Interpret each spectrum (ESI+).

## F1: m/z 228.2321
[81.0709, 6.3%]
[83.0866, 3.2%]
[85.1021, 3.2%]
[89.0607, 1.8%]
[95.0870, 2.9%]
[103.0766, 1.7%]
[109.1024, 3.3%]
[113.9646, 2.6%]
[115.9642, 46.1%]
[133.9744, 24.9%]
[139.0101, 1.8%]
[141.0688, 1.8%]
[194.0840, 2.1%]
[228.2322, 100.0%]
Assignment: Ion formula C14H30NO+; adduct and structure open. This scan alone may not settle the call. It comes off at 0.0 min.

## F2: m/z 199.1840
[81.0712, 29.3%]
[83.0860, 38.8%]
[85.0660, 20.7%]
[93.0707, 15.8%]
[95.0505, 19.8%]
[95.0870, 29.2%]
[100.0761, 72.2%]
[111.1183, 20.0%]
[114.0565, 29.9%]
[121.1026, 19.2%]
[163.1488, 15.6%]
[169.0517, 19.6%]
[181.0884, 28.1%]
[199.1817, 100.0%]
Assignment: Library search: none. No formula scored well. It comes off at 0.1 min.

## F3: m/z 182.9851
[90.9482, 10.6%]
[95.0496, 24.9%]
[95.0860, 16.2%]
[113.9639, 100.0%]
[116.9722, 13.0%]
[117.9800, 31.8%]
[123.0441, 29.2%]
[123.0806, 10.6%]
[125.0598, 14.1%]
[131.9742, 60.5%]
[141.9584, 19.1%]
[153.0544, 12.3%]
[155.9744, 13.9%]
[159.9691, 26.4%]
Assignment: Probably not a sample metabolite as such: iron adduct ion, FeC5H7N2O2+. Estimated probability 0.78. It comes off at 0.1 min.

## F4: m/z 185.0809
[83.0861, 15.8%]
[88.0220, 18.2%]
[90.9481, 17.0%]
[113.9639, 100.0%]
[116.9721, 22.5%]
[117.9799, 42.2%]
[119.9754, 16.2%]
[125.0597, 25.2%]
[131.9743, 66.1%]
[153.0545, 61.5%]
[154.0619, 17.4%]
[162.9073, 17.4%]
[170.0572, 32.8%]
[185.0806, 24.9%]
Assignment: Likely formula C9H12O4 ([M+H]+, ion C9H13O4+). Some main peaks are unassigned, so the spectrum may be mixed. It comes off at 0.1 min.

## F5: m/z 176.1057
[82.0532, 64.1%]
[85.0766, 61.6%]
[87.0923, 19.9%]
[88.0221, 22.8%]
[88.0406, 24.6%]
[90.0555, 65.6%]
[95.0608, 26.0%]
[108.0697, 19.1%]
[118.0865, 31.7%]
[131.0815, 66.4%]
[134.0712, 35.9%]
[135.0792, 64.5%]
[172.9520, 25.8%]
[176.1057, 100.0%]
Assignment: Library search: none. No formula scored well. By mass alone: 134.0712 C7H8N3+. It comes off at 0.1 min.

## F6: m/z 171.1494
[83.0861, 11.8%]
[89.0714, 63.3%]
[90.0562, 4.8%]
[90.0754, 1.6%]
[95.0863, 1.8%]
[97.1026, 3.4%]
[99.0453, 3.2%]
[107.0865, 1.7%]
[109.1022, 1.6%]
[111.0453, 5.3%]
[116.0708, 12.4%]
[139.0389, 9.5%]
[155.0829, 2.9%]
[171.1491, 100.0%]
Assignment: Likely formula C9H18N2O ([M+H]+, ion C9H19N2O+). Estimated probability 0.88. It comes off at 0.1 min.
Possible structures for C9H18N2O [M+H]+ (probability): 0.24 3-Cyclohexyl-1,1-dimethylurea, CN(C)C(=O)NC1CCCCC1 | 0.05 1-Cyclohexyl-3-ethylurea, CCNC(=O)NC1CCCCC1 | 0.71 other
Peak formulas, by exact mass: 83.0861 = C6H11+ | 89.0714 = C3H9N2O+ | 171.1491 = C9H19N2O+ (precursor)

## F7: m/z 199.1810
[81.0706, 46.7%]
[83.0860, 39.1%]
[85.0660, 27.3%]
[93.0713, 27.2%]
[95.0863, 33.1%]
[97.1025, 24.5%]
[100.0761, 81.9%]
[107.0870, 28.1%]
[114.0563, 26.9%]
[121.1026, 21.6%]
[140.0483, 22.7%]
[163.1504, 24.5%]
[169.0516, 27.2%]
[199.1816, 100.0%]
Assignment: Best ion formula, uncertain: C11H23N2O+. The call may need more than this one scan. It comes off at 0.2 min.

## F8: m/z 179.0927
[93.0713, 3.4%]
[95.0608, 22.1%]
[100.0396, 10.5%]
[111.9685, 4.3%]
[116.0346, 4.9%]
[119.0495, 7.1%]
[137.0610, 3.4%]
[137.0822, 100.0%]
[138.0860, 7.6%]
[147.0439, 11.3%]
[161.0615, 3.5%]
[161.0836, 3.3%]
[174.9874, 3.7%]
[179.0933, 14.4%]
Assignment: Best ion formula, uncertain: C8H11N4O+. Estimated probability 0.80. It comes off at 0.2 min.
Peak formulas, by exact mass: 95.0608 = C5H7N2+ | 137.0822 = C6H9N4+ | 179.0933 = C8H11N4O+ (precursor)

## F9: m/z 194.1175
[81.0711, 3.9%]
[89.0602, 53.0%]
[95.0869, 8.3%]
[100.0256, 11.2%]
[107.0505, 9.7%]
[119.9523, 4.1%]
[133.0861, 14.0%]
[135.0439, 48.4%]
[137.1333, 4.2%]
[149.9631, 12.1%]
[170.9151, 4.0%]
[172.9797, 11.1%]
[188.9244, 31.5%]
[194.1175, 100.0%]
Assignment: Ion formula C11H16NO2+; adduct and structure open. This scan alone may not settle the call. Estimated probability 0.96. It comes off at 0.2 min.
Peak formulas, by exact mass: 135.0439 = C8H7O2+ | 194.1175 = C11H16NO2+ (precursor)

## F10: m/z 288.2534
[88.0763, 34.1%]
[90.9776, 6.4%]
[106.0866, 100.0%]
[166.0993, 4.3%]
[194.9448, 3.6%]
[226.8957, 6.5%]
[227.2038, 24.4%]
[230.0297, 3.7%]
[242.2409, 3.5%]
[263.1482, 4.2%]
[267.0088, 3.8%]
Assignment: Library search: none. Formula candidates: C16H34NO3+ (42% of fragment height). Top candidate: [M+H]+ of C16H33NO3. Under C16H34NO3+: fragment formulas: 106.0866 C4H12NO2+, 88.0763 C4H10NO+. It comes off at 0.2 min.

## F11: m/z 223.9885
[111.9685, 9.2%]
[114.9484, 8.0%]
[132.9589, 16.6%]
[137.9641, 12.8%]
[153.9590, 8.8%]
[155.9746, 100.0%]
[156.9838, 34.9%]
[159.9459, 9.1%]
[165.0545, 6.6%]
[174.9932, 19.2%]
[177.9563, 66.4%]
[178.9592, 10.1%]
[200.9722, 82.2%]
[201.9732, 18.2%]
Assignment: Likely inorganic or metal-containing ion. Estimated probability 0.80. It comes off at 0.2 min.

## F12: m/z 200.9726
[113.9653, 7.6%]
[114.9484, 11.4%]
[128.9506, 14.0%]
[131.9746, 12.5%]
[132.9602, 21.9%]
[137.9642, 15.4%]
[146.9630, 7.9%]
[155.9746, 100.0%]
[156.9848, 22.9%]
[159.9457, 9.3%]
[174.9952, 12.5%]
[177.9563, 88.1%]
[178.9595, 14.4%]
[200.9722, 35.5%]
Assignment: Likely inorganic or metal-containing ion. Estimated probability 0.80. It comes off at 0.2 min.

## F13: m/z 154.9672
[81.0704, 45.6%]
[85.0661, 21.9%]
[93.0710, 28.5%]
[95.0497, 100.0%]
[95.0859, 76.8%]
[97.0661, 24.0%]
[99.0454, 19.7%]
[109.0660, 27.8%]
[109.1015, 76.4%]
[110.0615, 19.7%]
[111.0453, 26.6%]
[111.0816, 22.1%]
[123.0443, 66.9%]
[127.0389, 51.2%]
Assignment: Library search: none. No formula scored well. It comes off at 0.2 min.

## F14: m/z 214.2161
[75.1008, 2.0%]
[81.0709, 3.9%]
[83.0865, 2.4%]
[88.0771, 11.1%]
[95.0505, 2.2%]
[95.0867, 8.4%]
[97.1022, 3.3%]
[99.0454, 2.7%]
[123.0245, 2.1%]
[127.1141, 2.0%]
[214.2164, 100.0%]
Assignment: Best ion formula, uncertain: C13H28NO+. This scan alone may not settle the call. It comes off at 0.3 min.

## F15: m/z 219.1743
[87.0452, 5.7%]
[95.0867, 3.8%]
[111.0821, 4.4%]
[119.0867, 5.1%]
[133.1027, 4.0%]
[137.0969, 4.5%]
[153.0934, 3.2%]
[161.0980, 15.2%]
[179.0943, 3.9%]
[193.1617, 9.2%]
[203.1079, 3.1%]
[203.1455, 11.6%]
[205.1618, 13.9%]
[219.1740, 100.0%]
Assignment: Best ion formula, uncertain: C15H23O+. It comes off at 0.3 min.

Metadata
Listed for the study as a whole: Homo sapiens, environmental samples
Mass spectrometer: Orbitrap (Q-Exactive)
Study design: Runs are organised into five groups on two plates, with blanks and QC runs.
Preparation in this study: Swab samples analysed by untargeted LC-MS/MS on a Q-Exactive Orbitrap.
Sample: material: swab
